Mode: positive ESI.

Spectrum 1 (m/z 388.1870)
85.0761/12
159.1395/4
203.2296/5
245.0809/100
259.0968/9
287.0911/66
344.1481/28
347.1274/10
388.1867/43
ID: Tentative formulas, best first: C20H26N3O5+ (score 0.69, explains 76%). Top candidate: [M+H]+ of C20H25N3O5. Assuming C20H26N3O5+: main product ions: 344.1481 C19H22NO5+, 287.0911 C16H15O5+, 259.0968 C15H15O4+, 245.0809 C14H13O4+, 85.0761 C4H9N2+. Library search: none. RT = 237 s

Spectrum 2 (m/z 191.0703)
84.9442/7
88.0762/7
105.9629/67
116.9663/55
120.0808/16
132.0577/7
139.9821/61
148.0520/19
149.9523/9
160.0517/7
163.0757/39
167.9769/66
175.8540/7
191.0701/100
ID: Neutral losses: CO to 163.0757. Formula: undetermined. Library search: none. RT = 237 s

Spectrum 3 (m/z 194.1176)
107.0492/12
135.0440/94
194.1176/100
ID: Composition C11H16NO2+; not identified further. RT = 239 s.
Peaks:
- 194.1176: C11H16NO2+ precursor
- 135.0440: C8H7O2+ (loss of C3H9N)
- 107.0492: C7H7O+ (loss of C4H9NO)

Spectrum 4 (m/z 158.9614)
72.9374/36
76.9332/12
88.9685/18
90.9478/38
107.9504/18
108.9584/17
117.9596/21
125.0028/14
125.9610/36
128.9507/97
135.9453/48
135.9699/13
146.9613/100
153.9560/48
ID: Likely inorganic or metal-containing ion. RT = 241 s

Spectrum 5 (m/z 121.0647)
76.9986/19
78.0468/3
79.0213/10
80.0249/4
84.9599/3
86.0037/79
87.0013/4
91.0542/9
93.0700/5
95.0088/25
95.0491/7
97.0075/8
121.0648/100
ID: Tentative composition C8H9O+. Much of the strong signal is not assigned to this ion. RT = 241 s

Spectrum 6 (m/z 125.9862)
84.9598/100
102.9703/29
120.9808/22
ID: Probably not a sample metabolite as such: calcium adduct ion, CaC3H4NO2+. RT = 242 s

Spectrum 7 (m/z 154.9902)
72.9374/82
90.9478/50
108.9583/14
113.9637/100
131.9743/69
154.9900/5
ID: Likely inorganic or metal-containing ion. RT = 242 s

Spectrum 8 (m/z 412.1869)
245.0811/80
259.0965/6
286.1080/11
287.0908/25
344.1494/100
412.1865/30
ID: [M+H]+ of C22H25N3O5; a weak lead is COc1ccc(C(CC(=O)NCCCn2ccnc2)c2oc(C)cc(=O)c2O)cc1 or something close to it. RT = 243 s.
Candidates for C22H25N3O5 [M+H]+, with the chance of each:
- COc1ccc(C(CC(=O)NCCCn2ccnc2)c2oc(C)cc(=O)c2O)cc1 (0.42)
- something else (0.58)
Peaks:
- 412.1865: C22H26N3O5+ precursor
- 344.1494: C19H22NO5+ (loss of C3H4N2)
- 287.0908: C16H15O5+
- 286.1080: C16H16NO4+
- 259.0965: C15H15O4+
- 245.0811: C14H13O4+

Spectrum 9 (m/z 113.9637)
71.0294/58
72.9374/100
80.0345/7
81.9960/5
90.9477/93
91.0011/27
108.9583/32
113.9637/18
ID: Probably not a sample metabolite as such: iron adduct ion, FeC2H4NO+. RT = 244 s

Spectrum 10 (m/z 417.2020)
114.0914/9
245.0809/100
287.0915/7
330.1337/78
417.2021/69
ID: Likely COc1ccc(C(CC(=O)NCCN2CCOCC2)c2oc(C)cc(=O)c2O)cc1 (C22H28N2O6, [M+H]+). RT = 244 s.
Candidates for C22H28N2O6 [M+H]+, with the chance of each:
- COc1ccc(C(CC(=O)NCCN2CCOCC2)c2oc(C)cc(=O)c2O)cc1 (0.73)
- something else (0.27)
Peaks:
- 417.2021: C22H29N2O6+ precursor
- 330.1337: C18H20NO5+ (loss of C4H9NO)
- 287.0915: C16H15O5+
- 245.0809: C14H13O4+
- 114.0914: C6H12NO+

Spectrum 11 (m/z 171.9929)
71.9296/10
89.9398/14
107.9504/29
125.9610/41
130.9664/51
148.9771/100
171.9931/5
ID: Likely inorganic or metal-containing ion. RT = 245 s

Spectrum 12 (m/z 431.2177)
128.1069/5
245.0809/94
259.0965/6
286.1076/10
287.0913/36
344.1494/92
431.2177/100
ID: Tentative composition C23H31N2O6+. RT = 246 s.
Peaks:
- 431.2177: C23H31N2O6+ precursor
- 344.1494: C19H22NO5+ (loss of C4H9NO)
- 287.0913: C16H15O5+
- 286.1076: C16H16NO4+
- 259.0965: C15H15O4+
- 245.0809: C14H13O4+
- 128.1069: C7H14NO+

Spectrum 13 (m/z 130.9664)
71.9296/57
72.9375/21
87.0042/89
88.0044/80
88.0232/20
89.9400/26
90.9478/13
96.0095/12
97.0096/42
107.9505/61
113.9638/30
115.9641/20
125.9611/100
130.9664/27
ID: Probably not a sample metabolite as such: iron adduct ion, FeC2H5NO2+. RT = 247 s

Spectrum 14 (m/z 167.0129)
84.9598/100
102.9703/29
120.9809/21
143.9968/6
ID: Likely inorganic or metal-containing ion. RT = 249 s

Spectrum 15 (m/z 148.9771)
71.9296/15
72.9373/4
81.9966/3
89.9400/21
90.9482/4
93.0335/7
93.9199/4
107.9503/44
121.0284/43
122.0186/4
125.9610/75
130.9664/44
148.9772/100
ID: Likely inorganic or metal-containing ion. RT = 249 s

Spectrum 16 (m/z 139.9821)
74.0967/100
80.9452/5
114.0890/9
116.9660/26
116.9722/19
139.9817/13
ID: Likely inorganic or metal-containing ion. RT = 250 s

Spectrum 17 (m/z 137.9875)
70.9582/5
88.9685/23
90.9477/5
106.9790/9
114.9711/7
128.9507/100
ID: Likely inorganic or metal-containing ion. RT = 256 s

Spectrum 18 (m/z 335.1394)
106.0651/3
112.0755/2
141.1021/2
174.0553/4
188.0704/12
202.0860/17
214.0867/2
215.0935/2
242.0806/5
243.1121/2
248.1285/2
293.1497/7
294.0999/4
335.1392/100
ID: Formula: undetermined. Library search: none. RT = 257 s

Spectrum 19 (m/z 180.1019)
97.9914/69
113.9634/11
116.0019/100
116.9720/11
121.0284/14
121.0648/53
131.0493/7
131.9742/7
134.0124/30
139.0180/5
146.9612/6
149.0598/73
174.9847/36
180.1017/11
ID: Composition C10H14NO2+; not identified further. Much of the strong signal is not assigned to this ion. RT = 258 s

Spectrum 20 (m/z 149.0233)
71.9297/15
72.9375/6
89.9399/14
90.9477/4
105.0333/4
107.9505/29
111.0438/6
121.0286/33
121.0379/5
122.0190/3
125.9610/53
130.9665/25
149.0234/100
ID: Likely inorganic or metal-containing ion. RT = 260 s

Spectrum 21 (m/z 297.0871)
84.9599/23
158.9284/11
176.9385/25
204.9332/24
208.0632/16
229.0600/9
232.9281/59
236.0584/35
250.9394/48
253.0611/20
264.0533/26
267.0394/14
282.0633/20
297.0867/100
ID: Tentative composition C16H13N2O4+. This spectrum alone may not be enough to confirm it. RT = 262 s

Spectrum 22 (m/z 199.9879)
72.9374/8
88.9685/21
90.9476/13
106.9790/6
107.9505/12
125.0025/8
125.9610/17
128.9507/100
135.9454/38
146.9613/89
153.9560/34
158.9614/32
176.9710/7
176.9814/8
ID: Likely inorganic or metal-containing ion. RT = 263 s

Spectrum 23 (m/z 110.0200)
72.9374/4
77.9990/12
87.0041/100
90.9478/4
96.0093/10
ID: Probably not a sample metabolite as such: magnesium adduct ion, MgC2H4N3O+. RT = 266 s

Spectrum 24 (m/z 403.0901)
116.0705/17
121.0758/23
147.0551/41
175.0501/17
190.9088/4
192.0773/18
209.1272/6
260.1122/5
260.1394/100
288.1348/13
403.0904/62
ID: Formula: undetermined. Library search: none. RT = 276 s

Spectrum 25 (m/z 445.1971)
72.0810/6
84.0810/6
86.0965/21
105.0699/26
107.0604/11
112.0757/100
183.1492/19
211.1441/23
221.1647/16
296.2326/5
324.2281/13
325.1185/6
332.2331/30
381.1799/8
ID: Tentative composition C23H29N2O7+. RT = 276 s.
Peaks:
- 381.1799: C22H25N2O4+ (loss of CH2O2 + H2O)
- 325.1185: C18H17N2O4+
- 221.1647: C13H21N2O+
- 211.1441: C11H19N2O2+
- 183.1492: C10H19N2O+
- 112.0757: C6H10NO+
- 107.0604: C6H7N2+
- 105.0699: C8H9+
- 86.0965: C5H12N+
- 84.0810: C5H10N+
- 72.0810: C4H10N+

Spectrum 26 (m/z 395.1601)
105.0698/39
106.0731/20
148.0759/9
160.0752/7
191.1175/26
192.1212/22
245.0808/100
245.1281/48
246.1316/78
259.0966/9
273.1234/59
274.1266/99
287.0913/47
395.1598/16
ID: Tentative composition C22H23N2O5+. RT = 278 s.
Candidates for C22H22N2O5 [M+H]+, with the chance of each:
- COc1ccc(C(CC(=O)NCc2ccccn2)c2oc(C)cc(=O)c2O)cc1 (0.15)
- COc1ccc(C(CC(=O)NCc2cccnc2)c2oc(C)cc(=O)c2O)cc1 (0.10)
- something else (0.75)
Peaks:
- 395.1598: C22H23N2O5+ precursor
- 287.0913: C16H15O5+
- 273.1234: C15H17N2O3+
- 259.0966: C15H15O4+
- 245.1281: C14H17N2O2+
- 245.0808: C14H13O4+
- 191.1175: C11H15N2O+
- 160.0752: C10H10NO+
- 148.0759: C9H10NO+
- 105.0698: C8H9+

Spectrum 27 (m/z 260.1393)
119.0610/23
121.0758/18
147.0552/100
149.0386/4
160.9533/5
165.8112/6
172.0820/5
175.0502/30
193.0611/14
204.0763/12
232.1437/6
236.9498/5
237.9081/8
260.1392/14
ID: Ion C14H18N3O2+, likely [M+H]+ of C14H17N3O2; structure open. RT = 280 s.
Peaks:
- 260.1392: C14H18N3O2+ precursor
- 232.1437: C13H18N3O+ (loss of CO)
- 204.0763: C10H10N3O2+ (loss of C4H8)
- 175.0502: C9H7N2O2+ (loss of C5H11N)
- 147.0552: C8H7N2O+
- 121.0758: C7H9N2+
- 119.0610: C7H7N2+

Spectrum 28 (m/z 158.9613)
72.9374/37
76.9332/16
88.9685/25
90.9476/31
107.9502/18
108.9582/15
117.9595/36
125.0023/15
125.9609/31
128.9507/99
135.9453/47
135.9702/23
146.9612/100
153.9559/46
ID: Likely inorganic or metal-containing ion. RT = 287 s

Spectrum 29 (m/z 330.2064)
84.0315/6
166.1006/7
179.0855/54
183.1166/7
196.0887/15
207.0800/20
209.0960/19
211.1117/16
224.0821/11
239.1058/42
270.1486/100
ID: Tentative composition C20H28NO3+. RT = 288 s.
Peaks:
- 270.1486: C17H20NO2+ (loss of C3H8O)
- 211.1117: C15H15O+
- 196.0887: C14H12O+•
- 183.1166: C14H15+
- 179.0855: C14H11+

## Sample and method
Instrument: Q Exactive
Preparation in this study: Natural products mixture analysed on a Q Exactive with a 10 cm C18 column.
Study design: A mixture of natural products from the NIH collection was analysed by LC-MS on a Q Exactive.
Method: Q Exactive, C18 column 10 cm
Material: NIH natural products mixture
Study: NIH NP mixture UV
